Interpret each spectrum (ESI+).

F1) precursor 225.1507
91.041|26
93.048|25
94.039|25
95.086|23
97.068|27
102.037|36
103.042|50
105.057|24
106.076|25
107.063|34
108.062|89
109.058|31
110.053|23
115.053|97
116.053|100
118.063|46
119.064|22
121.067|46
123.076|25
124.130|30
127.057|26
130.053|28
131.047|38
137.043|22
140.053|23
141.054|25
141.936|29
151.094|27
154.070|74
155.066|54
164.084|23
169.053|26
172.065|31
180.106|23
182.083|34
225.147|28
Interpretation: Small ions: 95.086 C7H11+. Observed at 593 s.

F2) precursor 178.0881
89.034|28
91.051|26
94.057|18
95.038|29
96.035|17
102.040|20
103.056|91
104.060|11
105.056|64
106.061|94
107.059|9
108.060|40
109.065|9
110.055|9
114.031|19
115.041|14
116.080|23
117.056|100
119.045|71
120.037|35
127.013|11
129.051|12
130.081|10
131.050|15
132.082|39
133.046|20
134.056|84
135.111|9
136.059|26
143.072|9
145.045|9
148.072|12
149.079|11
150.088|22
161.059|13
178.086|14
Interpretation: Neutral losses: CH2O2 to 132.082, C2H5NO2 to 103.056. Small ions: 132.082 C9H10N+. Observed at 554 s.

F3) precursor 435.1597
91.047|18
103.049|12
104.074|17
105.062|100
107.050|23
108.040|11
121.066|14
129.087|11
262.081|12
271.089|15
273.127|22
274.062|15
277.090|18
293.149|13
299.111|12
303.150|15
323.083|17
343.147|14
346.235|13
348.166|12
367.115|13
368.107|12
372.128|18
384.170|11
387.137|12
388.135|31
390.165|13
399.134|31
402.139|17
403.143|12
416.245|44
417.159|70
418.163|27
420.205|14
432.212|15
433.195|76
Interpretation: Small ions: 107.050 C7H7O+, 103.049 C3H7N2O2+. Observed at 614 s.

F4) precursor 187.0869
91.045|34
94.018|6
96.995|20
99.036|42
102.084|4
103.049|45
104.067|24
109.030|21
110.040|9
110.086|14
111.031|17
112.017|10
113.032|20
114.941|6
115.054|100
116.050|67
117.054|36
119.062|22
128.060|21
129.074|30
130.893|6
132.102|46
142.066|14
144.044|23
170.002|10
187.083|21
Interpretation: Likely formula C11H10N2O ([M+H]+, ion C11H11N2O+). Much of the strong signal is not assigned to this ion. Observed at 577 s.

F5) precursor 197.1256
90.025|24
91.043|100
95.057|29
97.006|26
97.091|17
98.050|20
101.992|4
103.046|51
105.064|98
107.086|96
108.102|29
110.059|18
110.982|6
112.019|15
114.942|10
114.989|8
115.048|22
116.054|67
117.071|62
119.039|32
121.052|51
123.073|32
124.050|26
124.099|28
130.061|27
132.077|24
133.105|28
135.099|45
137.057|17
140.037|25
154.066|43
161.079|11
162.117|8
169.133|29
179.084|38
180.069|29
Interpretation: Unassigned. Observed at 582 s.

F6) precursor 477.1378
136.059|11
268.104|8
270.127|15
282.046|10
284.096|7
289.113|18
297.084|18 (C10H17O10+)
310.080|12
312.066|16
314.078|11
324.109|10
327.085|100 (C18H15O6+)
328.087|26
338.082|20
339.086|9
340.100|8
341.111|15
342.097|10
343.106|8
352.083|10
355.084|9 (C19H15O7+)
357.098|46 (C19H17O7+)
358.103|13
381.095|62 (C21H17O7+ (loss of C2H8O4))
382.091|19
393.114|8
411.116|33
412.117|8
423.100|37
441.116|51 (C23H21O9+ (loss of 2 H2O))
442.143|11
458.190|8
459.126|20 (C23H23O10+ (loss of H2O))
460.131|12
461.129|9
475.165|32
Interpretation: Likely formula C23H24O11 ([M+H]+, ion C23H25O11+). Observed at 523 s.

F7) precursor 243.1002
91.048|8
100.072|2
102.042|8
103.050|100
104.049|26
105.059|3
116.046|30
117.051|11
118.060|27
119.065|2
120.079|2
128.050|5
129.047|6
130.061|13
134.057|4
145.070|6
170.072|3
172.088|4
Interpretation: Unassigned. Observed at 588 s.

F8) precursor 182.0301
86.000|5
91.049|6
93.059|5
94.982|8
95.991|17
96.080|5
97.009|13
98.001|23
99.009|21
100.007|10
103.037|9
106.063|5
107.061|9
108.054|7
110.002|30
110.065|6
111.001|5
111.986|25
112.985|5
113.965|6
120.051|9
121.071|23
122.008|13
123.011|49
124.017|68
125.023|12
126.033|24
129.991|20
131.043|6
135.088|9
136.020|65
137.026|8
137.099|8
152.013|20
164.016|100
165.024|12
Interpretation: Neutral losses: C2H4O2 to 122.008. Observed at 513 s.

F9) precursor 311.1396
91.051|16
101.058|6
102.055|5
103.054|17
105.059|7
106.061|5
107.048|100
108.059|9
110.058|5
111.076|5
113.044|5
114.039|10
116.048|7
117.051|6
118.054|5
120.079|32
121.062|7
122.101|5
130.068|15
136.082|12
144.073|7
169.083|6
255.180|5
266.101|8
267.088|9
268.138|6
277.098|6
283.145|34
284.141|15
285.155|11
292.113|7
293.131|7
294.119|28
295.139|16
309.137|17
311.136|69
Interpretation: Neutral losses: CO to 283.145. Small ions: 103.054 C8H7+, 102.055 C4H8NO2+. Observed at 533 s.

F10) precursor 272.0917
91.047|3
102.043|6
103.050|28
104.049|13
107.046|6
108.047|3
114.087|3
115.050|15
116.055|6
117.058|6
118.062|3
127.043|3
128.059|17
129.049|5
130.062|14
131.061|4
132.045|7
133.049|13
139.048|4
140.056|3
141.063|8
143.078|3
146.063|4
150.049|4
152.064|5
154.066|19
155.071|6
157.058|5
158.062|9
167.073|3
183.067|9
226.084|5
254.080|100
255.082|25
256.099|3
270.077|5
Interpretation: Neutral losses: H2O to 254.080. Small ions: 103.050 C3H7N2O2+. Observed at 556 s.

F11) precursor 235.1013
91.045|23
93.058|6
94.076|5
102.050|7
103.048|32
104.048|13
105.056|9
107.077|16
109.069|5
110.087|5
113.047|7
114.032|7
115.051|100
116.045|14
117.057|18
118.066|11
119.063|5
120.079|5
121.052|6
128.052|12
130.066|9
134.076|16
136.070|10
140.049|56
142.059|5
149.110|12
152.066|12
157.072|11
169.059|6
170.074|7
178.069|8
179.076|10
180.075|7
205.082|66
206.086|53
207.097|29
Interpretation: Small ions: 130.066 C9H8N+, 118.066 C8H8N+. Observed at 572 s.

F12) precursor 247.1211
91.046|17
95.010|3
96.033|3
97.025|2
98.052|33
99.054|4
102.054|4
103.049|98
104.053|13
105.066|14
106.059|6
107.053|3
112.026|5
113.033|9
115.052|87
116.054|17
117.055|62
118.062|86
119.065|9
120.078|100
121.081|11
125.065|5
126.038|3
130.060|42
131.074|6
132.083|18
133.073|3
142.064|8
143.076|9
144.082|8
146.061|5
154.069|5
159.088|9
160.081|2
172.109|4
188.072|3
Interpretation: Small ions: 144.082 C10H10N+, 103.049 C3H7N2O2+. Observed at 550 s.

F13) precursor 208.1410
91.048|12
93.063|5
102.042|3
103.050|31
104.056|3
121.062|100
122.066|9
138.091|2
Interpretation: Candidate ion formulas, none certain: C6H18N5O3+ (69% of fragment height). Small ions: 103.050 C3H7N2O2+. Observed at 561 s.

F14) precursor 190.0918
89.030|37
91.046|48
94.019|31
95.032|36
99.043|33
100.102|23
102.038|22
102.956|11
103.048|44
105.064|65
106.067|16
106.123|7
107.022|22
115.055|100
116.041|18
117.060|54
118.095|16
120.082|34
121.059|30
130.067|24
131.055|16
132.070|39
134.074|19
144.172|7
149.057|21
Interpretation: No annotation. Observed at 585 s.

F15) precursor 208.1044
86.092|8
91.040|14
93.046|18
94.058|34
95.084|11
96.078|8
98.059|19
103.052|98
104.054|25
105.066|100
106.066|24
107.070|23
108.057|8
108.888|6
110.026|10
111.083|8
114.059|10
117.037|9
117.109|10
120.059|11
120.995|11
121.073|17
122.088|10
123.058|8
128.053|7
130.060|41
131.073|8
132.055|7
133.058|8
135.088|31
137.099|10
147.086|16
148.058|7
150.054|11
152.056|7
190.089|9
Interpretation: Unknown. Observed at 508 s.

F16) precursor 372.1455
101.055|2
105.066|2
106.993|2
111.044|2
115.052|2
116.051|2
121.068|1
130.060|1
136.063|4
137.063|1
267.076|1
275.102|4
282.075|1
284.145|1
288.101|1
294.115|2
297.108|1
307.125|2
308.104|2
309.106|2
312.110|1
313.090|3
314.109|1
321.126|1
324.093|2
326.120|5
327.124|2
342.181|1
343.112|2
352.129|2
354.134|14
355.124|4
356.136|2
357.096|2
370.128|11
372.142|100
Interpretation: Best ion formula, uncertain: C20H22NO6+. Observed at 544 s.

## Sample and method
Sample origin: Niallia circulans
Acquired on: micrOTOF-Q II
Study design: Marine bacterial isolates were grown in A1 liquid medium and extracted with ethyl acetate for molecular networking. The runs cover different isolates plus a medium control.
Preparation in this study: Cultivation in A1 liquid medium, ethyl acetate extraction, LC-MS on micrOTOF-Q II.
Material: culture extract
Medium: A1 liquid medium
Extract: ethyl acetate
Data set: Dataset Creation from GNPS Molcular Networking - LOTE03
Repository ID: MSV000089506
